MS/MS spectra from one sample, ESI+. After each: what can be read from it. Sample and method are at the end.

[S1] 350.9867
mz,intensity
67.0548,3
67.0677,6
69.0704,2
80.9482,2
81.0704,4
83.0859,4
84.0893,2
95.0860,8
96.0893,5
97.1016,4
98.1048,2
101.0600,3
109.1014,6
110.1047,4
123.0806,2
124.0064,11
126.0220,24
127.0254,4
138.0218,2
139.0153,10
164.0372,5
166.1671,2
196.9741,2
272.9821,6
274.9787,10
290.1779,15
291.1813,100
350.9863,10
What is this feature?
Tentative composition C9H18Cl3NaO4P+. The selected precursor is its M+2 isotope peak. Observed at 10.0 min.

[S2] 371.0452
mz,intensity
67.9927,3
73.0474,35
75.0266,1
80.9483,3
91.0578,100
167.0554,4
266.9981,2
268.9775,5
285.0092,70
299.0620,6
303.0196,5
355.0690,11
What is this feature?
Reads as siloxane background ion. Observed at 10.1 min.

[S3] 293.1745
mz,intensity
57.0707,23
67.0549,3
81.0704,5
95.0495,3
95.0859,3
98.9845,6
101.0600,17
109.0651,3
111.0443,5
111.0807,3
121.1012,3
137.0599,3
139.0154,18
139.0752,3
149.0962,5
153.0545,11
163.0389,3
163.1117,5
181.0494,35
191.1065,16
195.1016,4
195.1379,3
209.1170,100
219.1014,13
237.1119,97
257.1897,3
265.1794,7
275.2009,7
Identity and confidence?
Likely formula C17H24O4 ([M+H]+, ion C17H25O4+). Observed at 10.1 min.
Peaks: 57.0707 C4H9+; 81.0704 C6H9+; 101.0600 C5H9O2+; 111.0443 C6H7O2+; 149.0962 C10H13O+; 153.0545 C8H9O3+; 163.1117 C11H15O+; 181.0494 C9H9O4+; 191.1065 C12H15O2+; 195.1016 C11H15O3+ loss of C6H10O; 209.1170 C12H17O3+ loss of C5H8O; 219.1014 C13H15O3+ loss of C4H10O; 237.1119 C13H17O4+ loss of C4H8

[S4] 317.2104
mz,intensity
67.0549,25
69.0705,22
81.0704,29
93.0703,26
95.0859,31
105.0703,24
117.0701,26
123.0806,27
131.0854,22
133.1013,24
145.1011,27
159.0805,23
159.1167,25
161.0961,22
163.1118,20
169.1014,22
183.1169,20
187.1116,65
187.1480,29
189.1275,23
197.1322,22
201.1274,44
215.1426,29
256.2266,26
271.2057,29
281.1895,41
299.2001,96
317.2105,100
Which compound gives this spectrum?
Ion formula C20H29O3+; adduct and structure open. Observed at 10.1 min.
Peaks: 67.0549 C5H7+; 69.0705 C5H9+; 81.0704 C6H9+; 93.0703 C7H9+; 95.0859 C7H11+; 105.0703 C8H9+; 117.0701 C9H9+; 123.0806 C8H11O+; 131.0854 C10H11+; 133.1013 C10H13+; 145.1011 C11H13+; 159.0805 C11H11O+; 159.1167 C12H15+; 161.0961 C11H13O+; 163.1118 C11H15O+; 169.1014 C13H13+; 183.1169 C14H15+; 187.1116 C13H15O+; 187.1480 C14H19+; 189.1275 C13H17O+; 197.1322 C15H17+; 201.1274 C14H17O+; 215.1426 C15H19O+; 271.2057 C19H27O+ loss of CH2O2; 317.2105 C20H29O3+ precursor

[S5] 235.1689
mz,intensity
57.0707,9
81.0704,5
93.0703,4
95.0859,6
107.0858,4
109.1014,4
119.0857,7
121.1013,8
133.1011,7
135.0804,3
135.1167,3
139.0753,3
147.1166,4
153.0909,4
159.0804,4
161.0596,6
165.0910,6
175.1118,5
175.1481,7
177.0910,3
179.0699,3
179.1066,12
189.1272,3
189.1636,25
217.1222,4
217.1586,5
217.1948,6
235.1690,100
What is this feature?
Likely formula C15H22O2 ([M+H]+, ion C15H23O2+). Observed at 10.1 min.
Candidates for C15H22O2 [M+H]+, with the chance of each: Zizanoic acid, C=C1C2CCC(C(=O)O)C23CCC(C3)C1(C)C: 14%; C=C1C2CCC3(C2)C(C(=O)O)CCC3C1(C)C: 5%; none of these: 81%
Peaks: 57.0707 C4H9+; 81.0704 C6H9+; 93.0703 C7H9+; 95.0859 C7H11+; 107.0858 C8H11+; 109.1014 C8H13+; 119.0857 C9H11+; 121.1013 C9H13+; 133.1011 C10H13+; 135.0804 C9H11O+; 135.1167 C10H15+; 139.0753 C8H11O2+ loss of C7H12; 147.1166 C11H15+ loss of C4H8O2; 153.0909 C9H13O2+ loss of C6H10; 165.0910 C10H13O2+ loss of C5H10; 175.1118 C12H15O+ loss of C3H8O; 175.1481 C13H19+ loss of C2H4O2; 177.0910 C11H13O2+ loss of C4H10; 179.1066 C11H15O2+ loss of C4H8; 189.1272 C13H17O+ loss of C2H6O; 189.1636 C14H21+ loss of CH2O2; 217.1586 C15H21O+ loss of H2O; 235.1690 C15H23O2+ precursor

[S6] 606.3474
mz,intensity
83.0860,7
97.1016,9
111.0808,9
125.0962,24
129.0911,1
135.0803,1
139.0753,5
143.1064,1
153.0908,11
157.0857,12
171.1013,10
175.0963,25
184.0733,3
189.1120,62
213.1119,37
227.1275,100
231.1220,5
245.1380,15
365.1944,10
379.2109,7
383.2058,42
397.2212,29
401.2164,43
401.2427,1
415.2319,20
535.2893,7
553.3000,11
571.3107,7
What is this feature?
Tentative composition C29H52NO12+. Observed at 10.2 min.
Peaks: 83.0860 C6H11+; 97.1016 C7H13+; 111.0808 C7H11O+; 125.0962 C8H13O+; 139.0753 C8H11O2+; 153.0908 C9H13O2+; 157.0857 C8H13O3+; 171.1013 C9H15O3+; 175.0963 C8H15O4+; 189.1120 C9H17O4+; 213.1119 C11H17O4+; 227.1275 C12H19O4+; 245.1380 C12H21O5+

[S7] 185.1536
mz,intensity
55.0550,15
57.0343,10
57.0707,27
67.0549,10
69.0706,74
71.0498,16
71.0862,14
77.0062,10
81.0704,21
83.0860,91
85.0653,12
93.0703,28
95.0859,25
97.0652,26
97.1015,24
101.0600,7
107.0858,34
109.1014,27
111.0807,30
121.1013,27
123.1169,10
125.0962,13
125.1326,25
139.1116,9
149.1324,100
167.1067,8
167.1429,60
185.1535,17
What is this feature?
Likely delta-Undecalactone, CCCCCCC1CCCC(=O)O1 or a close isomer (C11H20O2, [M+H]+). Observed at 10.3 min.
Candidates, with the chance of each: delta-Undecalactone, CCCCCCC1CCCC(=O)O1 as [M+H]+: 31%; 11-hydroxyundecanoic acid, O=C(O)CCCCCCCCCCO as [M+H-H2O]+: 6%; CCCCCCC1(C)CCC(=O)O1 as [M+H]+: 4%; none of these: 59%
Peaks: 55.0550 C4H7+; 57.0343 C3H5O+; 57.0707 C4H9+; 67.0549 C5H7+; 69.0706 C5H9+; 71.0498 C4H7O+; 71.0862 C5H11+; 81.0704 C6H9+; 83.0860 C6H11+; 85.0653 C5H9O+; 93.0703 C7H9+ loss of C4H12O2; 95.0859 C7H11+ loss of C4H10O2; 97.0652 C6H9O+ loss of C5H12O; 97.1015 C7H13+ loss of C4H8O2; 101.0600 C5H9O2+ loss of C6H12; 107.0858 C8H11+ loss of C3H10O2; 109.1014 C8H13+ loss of C3H8O2; 111.0807 C7H11O+ loss of C4H10O; 121.1013 C9H13+ loss of C2H8O2; 123.1169 C9H15+ loss of C2H6O2; 125.0962 C8H13O+ loss of C3H8O; 125.1326 C9H17+ loss of C2H4O2; 139.1116 C9H15O+ loss of C2H6O; 149.1324 C11H17+ loss of 2 H2O; 167.1429 C11H19O+ loss of H2O; 185.1535 C11H21O2+ precursor

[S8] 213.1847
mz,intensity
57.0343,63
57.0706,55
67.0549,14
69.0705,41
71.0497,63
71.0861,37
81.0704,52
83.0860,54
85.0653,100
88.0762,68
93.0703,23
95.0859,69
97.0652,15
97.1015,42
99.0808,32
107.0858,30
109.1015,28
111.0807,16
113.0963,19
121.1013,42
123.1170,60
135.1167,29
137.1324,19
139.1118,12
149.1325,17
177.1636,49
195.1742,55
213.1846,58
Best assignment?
Likely formula C13H24O2 ([M+H]+, ion C13H25O2+). Observed at 10.4 min.
Candidates for C13H24O2 [M+H]+, with the chance of each: CCCCC(=O)CCCCCCC(C)=O (in silico): 7%; none of these: 93%
Peaks: 57.0343 C3H5O+; 57.0706 C4H9+; 67.0549 C5H7+; 69.0705 C5H9+; 71.0497 C4H7O+; 71.0861 C5H11+; 81.0704 C6H9+; 83.0860 C6H11+; 85.0653 C5H9O+; 93.0703 C7H9+; 95.0859 C7H11+; 97.0652 C6H9O+; 97.1015 C7H13+; 99.0808 C6H11O+; 107.0858 C8H11+; 109.1015 C8H13+; 111.0807 C7H11O+; 113.0963 C7H13O+; 123.1170 C9H15+ loss of C4H10O2; 135.1167 C10H15+ loss of C3H10O2; 137.1324 C10H17+ loss of C3H8O2; 139.1118 C9H15O+ loss of C4H10O; 149.1325 C11H17+ loss of C2H8O2; 177.1636 C13H21+ loss of 2 H2O; 195.1742 C13H23O+ loss of H2O; 213.1846 C13H25O2+ precursor

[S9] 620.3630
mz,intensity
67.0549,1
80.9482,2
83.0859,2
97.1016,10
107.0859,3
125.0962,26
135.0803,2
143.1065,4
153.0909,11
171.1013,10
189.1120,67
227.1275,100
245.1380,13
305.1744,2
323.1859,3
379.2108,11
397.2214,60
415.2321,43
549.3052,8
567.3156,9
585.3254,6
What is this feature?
Tentative composition C30H54NO12+. Observed at 10.4 min.
Peaks: 97.1016 C7H13+; 125.0962 C8H13O+; 153.0909 C9H13O2+; 171.1013 C9H15O3+; 189.1120 C9H17O4+; 227.1275 C12H19O4+; 245.1380 C12H21O5+

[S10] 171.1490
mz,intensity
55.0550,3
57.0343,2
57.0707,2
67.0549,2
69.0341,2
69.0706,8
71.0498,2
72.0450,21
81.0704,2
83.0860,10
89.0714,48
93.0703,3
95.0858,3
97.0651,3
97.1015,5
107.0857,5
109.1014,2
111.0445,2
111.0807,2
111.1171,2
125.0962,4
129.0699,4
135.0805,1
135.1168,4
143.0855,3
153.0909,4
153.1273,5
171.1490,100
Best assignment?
[M+H]+ of C9H18N2O; a weak lead is 3-Cyclohexyl-1,1-dimethylurea, CN(C)C(=O)NC1CCCCC1 or something close to it. Observed at 10.4 min.
Candidates for C9H18N2O [M+H]+, with the chance of each: 3-Cyclohexyl-1,1-dimethylurea, CN(C)C(=O)NC1CCCCC1: 29%; none of these: 71%
Peaks: 55.0550 C4H7+; 57.0343 C3H5O+; 57.0707 C4H9+; 69.0706 C5H9+; 72.0450 C3H6NO+ loss of C6H13N; 81.0704 C6H9+ loss of C3H10N2O; 83.0860 C6H11+ loss of C3H8N2O; 89.0714 C3H9N2O+ loss of C6H10; 93.0703 C7H9+ loss of C2H10N2O; 95.0858 C7H11+ loss of C2H8N2O; 97.0651 C6H9O+ loss of C3H10N2; 97.1015 C7H13+ loss of C2H6N2O; 107.0857 C8H11+ loss of CH8N2O; 111.0807 C7H11O+ loss of C2H8N2; 125.0962 C8H13O+ loss of CH6N2; 171.1490 C9H19N2O+ precursor

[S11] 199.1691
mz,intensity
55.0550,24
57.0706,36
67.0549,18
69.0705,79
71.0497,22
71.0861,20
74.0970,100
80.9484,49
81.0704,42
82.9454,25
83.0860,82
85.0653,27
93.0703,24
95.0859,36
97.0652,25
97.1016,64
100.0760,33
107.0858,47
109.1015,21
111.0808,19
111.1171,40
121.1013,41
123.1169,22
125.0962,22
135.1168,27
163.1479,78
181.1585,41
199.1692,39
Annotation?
Ion formula C12H23O2+; adduct and structure open. Observed at 10.4 min.
Candidates, with the chance of each: 5-Dodecanolide, CCCCCCCC1CCCC(=O)O1 as [M+H]+: 30%; 3-hydroxylauric acid, CCCCCCCCCC(O)CC(=O)O as [M+H-H2O]+: 3%; none of these: 67%
Peaks: 55.0550 C4H7+; 57.0706 C4H9+; 67.0549 C5H7+; 69.0705 C5H9+; 71.0497 C4H7O+; 71.0861 C5H11+; 81.0704 C6H9+; 83.0860 C6H11+; 85.0653 C5H9O+; 93.0703 C7H9+; 95.0859 C7H11+; 97.0652 C6H9O+; 97.1016 C7H13+; 107.0858 C8H11+ loss of C4H12O2; 109.1015 C8H13+ loss of C4H10O2; 111.0808 C7H11O+ loss of C5H12O; 111.1171 C8H15+ loss of C4H8O2; 121.1013 C9H13+ loss of C3H10O2; 123.1169 C9H15+ loss of C3H8O2; 125.0962 C8H13O+ loss of C4H10O; 135.1168 C10H15+ loss of C2H8O2; 163.1479 C12H19+ loss of 2 H2O; 181.1585 C12H21O+ loss of H2O; 199.1692 C12H23O2+ precursor

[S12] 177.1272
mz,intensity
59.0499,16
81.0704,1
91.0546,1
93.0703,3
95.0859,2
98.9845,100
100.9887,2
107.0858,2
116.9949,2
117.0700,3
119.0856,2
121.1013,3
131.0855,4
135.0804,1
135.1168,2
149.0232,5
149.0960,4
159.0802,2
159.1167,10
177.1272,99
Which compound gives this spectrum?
Ion formula C12H17O+; adduct and structure open. Observed at 10.5 min.

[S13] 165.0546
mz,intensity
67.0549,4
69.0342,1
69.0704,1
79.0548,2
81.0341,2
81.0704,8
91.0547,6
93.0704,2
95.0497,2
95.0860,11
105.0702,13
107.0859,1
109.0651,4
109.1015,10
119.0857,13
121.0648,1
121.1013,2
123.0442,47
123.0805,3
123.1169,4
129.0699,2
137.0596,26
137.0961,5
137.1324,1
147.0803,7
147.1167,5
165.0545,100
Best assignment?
Tentative composition C9H9O3+. A better scan would help confirm this. Observed at 10.5 min.
Peaks: 67.0549 C5H7+ loss of C4H2O3; 81.0341 C5H5O+ loss of C4H4O2; 81.0704 C6H9+ loss of C3O3; 91.0547 C7H7+ loss of C2H2O3; 109.0651 C7H9O+ loss of C2O2; 123.0442 C7H7O2+ loss of C2H2O; 137.0596 C8H9O2+ loss of CO; 165.0545 C9H9O3+ precursor

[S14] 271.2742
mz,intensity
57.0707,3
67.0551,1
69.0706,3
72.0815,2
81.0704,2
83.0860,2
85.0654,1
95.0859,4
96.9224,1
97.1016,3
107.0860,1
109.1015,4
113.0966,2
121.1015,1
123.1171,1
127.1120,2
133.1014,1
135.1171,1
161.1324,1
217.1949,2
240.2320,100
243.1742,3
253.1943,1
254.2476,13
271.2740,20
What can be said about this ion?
[M+H]+ of C16H34N2O; a weak lead is N-[3-(methylamino)propyl]dodecanamide, CCCCCCCCCCCC(=O)NCCCNC or something close to it. Observed at 10.6 min.
Candidates for C16H34N2O [M+H]+, with the chance of each: N-[3-(methylamino)propyl]dodecanamide, CCCCCCCCCCCC(=O)NCCCNC: 65%; none of these: 35%
Peaks: 240.2320 C15H30NO+ loss of CH5N; 254.2476 C16H32NO+ loss of NH3; 271.2740 C16H35N2O+ precursor

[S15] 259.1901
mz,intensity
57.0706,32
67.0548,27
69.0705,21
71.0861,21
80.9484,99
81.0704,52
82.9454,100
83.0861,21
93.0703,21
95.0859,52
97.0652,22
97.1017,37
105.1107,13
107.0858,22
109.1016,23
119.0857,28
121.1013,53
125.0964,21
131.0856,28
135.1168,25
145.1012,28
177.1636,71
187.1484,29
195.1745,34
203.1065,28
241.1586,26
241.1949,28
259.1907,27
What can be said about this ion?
Ion formula C14H27O4+; adduct and structure open. Likely class: Fatty Acyls. Observed at 10.7 min.
Peaks: 57.0706 C4H9+; 67.0548 C5H7+; 69.0705 C5H9+; 71.0861 C5H11+; 81.0704 C6H9+; 83.0861 C6H11+; 93.0703 C7H9+; 95.0859 C7H11+; 97.0652 C6H9O+; 97.1017 C7H13+; 107.0858 C8H11+; 109.1016 C8H13+; 119.0857 C9H11+; 121.1013 C9H13+; 125.0964 C8H13O+; 131.0856 C10H11+; 135.1168 C10H15+; 145.1012 C11H13+; 177.1636 C13H21+ loss of CH6O4; 187.1484 C14H19+ loss of H8O4; 195.1745 C13H23O+ loss of CH2O2 + H2O; 259.1907 C14H27O4+ precursor

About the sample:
Source given for the study: Bathymodiolus antarcticus|1684310
MS platform: Q Exactive
Preparation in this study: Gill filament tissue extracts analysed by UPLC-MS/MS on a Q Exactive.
Sample metadata: material: gill filament
Dataset: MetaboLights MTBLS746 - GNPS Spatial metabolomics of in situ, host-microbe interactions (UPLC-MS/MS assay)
